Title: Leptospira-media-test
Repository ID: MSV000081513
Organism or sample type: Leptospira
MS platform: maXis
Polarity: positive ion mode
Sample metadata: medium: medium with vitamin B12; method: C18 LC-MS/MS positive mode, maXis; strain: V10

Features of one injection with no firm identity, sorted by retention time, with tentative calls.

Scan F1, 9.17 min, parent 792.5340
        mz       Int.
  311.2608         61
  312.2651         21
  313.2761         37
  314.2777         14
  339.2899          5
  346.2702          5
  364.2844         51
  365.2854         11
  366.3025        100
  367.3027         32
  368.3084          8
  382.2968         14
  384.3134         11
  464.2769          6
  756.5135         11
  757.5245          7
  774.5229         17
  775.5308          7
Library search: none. No formula scored well. Precursor loses H2O to 774.5229, 2 H2O to 756.5135.

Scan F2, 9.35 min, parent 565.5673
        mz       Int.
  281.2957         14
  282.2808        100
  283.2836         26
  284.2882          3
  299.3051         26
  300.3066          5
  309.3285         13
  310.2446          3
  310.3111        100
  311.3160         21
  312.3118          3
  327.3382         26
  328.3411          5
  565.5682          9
Best ion formula, uncertain: C36H73N2O2+. This spectrum alone may not be enough to confirm it. Estimated probability 0.83.
Candidates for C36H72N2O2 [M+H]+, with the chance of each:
N-[2-(hexadecanoylamino)ethyl]octadecanamide, CCCCCCCCCCCCCCCCCC(=O)NCCNC(=O)CCCCCCCCCCCCCCC: 0.11
CCCCCCCCCCCCCCCC(=O)NCCN(CC)C(=O)CCCCCCCCCCCCCCC (in silico): 0.05
something else: 0.84
Fragment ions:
281.2957 = C18H37N2+
299.3051 = C18H39N2O+
310.3111 = C20H40NO+
327.3382 = C20H43N2O+
565.5682 = C36H73N2O2+ precursor

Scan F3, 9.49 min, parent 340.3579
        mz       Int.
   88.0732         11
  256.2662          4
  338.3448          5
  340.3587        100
The ion is C22H46NO+. A better scan would help confirm this.

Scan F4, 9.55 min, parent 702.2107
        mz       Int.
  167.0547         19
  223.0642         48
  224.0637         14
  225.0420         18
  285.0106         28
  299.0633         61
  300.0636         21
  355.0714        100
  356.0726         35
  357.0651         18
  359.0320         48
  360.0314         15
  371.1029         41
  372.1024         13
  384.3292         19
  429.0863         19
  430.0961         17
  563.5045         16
Reads as siloxane background ion. Estimated probability 0.95.

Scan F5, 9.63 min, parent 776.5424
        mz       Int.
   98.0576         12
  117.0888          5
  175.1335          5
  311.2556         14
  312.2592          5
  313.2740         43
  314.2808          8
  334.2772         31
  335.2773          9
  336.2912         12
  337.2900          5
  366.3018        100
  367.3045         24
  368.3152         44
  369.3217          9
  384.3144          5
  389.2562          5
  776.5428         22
Tentatively CCCCCCCCCC=CCCCCCCCC(=O)NC(COP(=O)(O)OCC(O)COC(=O)CCCCCCCCCCCCCCC)C(=O)O or a related isomer (C41H78NO10P, [M+H]+). Likely class: Glycerophospholipids. Estimated probability 0.55.
Candidates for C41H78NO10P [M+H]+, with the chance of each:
CCCCCCCCCC=CCCCCCCCC(=O)NC(COP(=O)(O)OCC(O)COC(=O)CCCCCCCCCCCCCCC)C(=O)O: 0.55
something else: 0.45
Fragment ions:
175.1335 = C9H19O3+
313.2740 = C19H37O3+
335.2773 = C18H39O5+
336.2912 = C21H38NO2+
337.2900 = C25H37+
366.3018 = C22H40NO3+
368.3152 = C22H42NO3+
776.5428 = C41H79NO10P+ precursor

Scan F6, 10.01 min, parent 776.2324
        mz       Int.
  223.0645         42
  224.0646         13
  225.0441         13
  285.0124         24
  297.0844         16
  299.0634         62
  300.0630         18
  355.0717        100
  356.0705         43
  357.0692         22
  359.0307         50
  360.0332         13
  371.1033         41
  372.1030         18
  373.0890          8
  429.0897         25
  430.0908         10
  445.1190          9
Reads as siloxane background ion. Estimated probability 0.95.

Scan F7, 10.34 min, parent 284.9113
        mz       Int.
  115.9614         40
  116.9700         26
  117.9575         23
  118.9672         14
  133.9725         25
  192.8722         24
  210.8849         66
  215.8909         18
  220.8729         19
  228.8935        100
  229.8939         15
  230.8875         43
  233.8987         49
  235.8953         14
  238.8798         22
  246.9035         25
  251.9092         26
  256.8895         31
Reads as inorganic or metal-containing ion. Estimated probability 0.80.

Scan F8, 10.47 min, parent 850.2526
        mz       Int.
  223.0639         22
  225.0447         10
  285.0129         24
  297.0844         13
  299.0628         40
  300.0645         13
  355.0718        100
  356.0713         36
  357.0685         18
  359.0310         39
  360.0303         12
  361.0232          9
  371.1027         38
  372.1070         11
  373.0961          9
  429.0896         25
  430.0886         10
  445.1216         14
Reads as siloxane background ion. Estimated probability 0.95.

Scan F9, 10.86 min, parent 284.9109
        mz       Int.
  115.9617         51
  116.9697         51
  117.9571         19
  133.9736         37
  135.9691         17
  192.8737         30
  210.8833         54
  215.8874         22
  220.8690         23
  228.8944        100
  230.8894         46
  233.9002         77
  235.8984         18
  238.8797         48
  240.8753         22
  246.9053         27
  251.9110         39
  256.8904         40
Reads as inorganic or metal-containing ion. Estimated probability 0.80.

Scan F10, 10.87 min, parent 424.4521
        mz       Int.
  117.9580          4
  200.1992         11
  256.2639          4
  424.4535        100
Best ion formula, uncertain: C28H58NO+.

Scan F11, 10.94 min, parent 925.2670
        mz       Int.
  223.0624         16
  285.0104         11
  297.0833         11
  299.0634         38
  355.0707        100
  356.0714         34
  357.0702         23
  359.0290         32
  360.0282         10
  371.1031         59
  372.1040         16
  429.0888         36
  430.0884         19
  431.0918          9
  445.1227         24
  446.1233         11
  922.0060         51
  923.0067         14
Reads as siloxane background ion. Estimated probability 0.95.

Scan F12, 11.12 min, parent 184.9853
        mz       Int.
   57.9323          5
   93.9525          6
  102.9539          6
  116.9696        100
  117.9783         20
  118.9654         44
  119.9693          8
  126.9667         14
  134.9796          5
Reads as inorganic or metal-containing ion. Estimated probability 0.80.

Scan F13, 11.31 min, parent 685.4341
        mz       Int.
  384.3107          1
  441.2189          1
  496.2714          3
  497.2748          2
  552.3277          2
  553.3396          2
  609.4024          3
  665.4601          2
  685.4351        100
[M+Na]+ of C42H63O4P, probably Tris(2,4-di-tert-butylphenyl)phosphate, CC(C)(C)c1ccc(OP(=O)(Oc2ccc(C(C)(C)C)cc2C(C)(C)C)Oc2ccc(C(C)(C)C)cc2C(C)(C)C)c(C(C)(C)C)c1. Likely class: Organic phosphoric acids and derivatives. Another ion of the same compound would help confirm this. Estimated probability 0.73.
Fragment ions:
553.3396 = C32H51NaO4P+ (C10H12 lost)
609.4024 = C36H59NaO4P+ (C6H4 lost)
685.4351 = C42H63NaO4P+ precursor

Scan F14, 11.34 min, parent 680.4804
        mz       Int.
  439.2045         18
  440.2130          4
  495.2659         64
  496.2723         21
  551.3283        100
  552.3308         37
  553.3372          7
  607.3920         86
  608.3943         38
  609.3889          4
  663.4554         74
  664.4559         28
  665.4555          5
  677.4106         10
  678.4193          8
[M+NH4]+ of C42H63O4P, probably Tris(2,4-di-tert-butylphenyl)phosphate, CC(C)(C)c1ccc(OP(=O)(Oc2ccc(C(C)(C)C)cc2C(C)(C)C)Oc2ccc(C(C)(C)C)cc2C(C)(C)C)c(C(C)(C)C)c1. Likely class: Organic phosphoric acids and derivatives. Estimated probability 0.80.
Candidates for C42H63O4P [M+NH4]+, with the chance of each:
Tris(2,4-di-tert-butylphenyl)phosphate, CC(C)(C)c1ccc(OP(=O)(Oc2ccc(C(C)(C)C)cc2C(C)(C)C)Oc2ccc(C(C)(C)C)cc2C(C)(C)C)c(C(C)(C)C)c1: 0.80
something else: 0.20
Fragment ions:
439.2045 = C26H32O4P+
495.2659 = C30H40O4P+ (C12H27N lost)
496.2723 = C30H41O4P+•
551.3283 = C34H48O4P+ (C8H19N lost)
607.3920 = C38H56O4P+ (C4H11N lost)
663.4554 = C42H64O4P+ (NH3 lost)

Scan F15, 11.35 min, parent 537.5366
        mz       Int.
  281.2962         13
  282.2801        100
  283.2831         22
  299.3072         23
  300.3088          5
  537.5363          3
Tentatively N-[2-(hexadecanoylamino)ethyl]hexadecanamide, CCCCCCCCCCCCCCCC(=O)NCCNC(=O)CCCCCCCCCCCCCCC or a related isomer (C34H68N2O2, [M+H]+). Likely class: Fatty Acyls. Estimated probability 0.68.
Candidates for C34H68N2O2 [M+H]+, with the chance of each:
N-[2-(hexadecanoylamino)ethyl]hexadecanamide, CCCCCCCCCCCCCCCC(=O)NCCNC(=O)CCCCCCCCCCCCCCC: 0.68
something else: 0.32
Fragment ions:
281.2962 = C18H37N2+
282.2801 = C18H36NO+
299.3072 = C18H39N2O+
537.5363 = C34H69N2O2+ precursor

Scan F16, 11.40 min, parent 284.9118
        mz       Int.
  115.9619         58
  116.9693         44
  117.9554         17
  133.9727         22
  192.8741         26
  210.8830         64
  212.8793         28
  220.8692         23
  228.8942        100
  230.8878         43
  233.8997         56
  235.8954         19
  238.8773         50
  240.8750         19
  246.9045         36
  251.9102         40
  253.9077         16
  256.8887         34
Reads as inorganic or metal-containing ion. Estimated probability 0.80.

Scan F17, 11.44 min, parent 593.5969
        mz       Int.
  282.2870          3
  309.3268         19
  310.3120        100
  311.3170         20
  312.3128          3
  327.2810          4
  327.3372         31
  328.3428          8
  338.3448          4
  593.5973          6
[M+H]+ of C38H76N2O2; probably CCCCCCCCCCCCCCCCCC(=O)NCCNC(=O)CCCCCCCCCCCCCCCCC or a near isomer. Likely class: Fatty Acyls. Estimated probability 0.75.
Candidates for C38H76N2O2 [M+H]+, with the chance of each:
CCCCCCCCCCCCCCCCCC(=O)NCCNC(=O)CCCCCCCCCCCCCCCCC: 0.75
something else: 0.25
Fragment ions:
309.3268 = C20H41N2+
310.3120 = C20H40NO+
327.3372 = C20H43N2O+
593.5973 = C38H77N2O2+ precursor

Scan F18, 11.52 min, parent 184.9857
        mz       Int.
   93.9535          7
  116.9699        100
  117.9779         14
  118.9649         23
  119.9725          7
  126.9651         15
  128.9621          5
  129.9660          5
Reads as inorganic or metal-containing ion. Estimated probability 0.80.

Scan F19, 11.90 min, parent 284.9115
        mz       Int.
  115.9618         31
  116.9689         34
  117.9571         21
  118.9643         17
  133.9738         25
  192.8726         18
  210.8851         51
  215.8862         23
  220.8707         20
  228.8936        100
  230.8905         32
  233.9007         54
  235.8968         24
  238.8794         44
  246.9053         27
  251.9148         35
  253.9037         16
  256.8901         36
Reads as inorganic or metal-containing ion. Estimated probability 0.80.

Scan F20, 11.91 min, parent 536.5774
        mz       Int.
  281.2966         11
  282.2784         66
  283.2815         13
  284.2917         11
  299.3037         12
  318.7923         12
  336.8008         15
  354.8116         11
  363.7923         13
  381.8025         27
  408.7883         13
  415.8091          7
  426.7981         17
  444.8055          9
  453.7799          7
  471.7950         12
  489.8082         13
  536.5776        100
Reads as inorganic or metal-containing ion. Estimated probability 0.80.

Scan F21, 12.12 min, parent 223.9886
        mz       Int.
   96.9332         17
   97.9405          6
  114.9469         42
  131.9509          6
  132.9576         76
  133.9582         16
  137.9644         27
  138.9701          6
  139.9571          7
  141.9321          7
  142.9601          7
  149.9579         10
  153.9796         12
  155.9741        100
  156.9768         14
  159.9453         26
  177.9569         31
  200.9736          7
Reads as inorganic or metal-containing ion. Estimated probability 0.80.

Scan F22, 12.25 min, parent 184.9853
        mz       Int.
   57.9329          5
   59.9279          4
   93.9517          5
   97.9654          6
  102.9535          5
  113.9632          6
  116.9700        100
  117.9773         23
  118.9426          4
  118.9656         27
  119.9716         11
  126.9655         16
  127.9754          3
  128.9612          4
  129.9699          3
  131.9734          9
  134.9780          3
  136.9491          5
Reads as inorganic or metal-containing ion. Estimated probability 0.80.

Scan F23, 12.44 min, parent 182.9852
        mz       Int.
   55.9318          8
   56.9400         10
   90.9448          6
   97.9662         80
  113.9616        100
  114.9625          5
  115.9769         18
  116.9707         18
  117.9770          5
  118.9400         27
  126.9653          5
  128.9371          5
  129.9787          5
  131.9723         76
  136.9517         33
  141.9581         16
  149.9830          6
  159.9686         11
Reads as inorganic or metal-containing ion. Estimated probability 0.80.
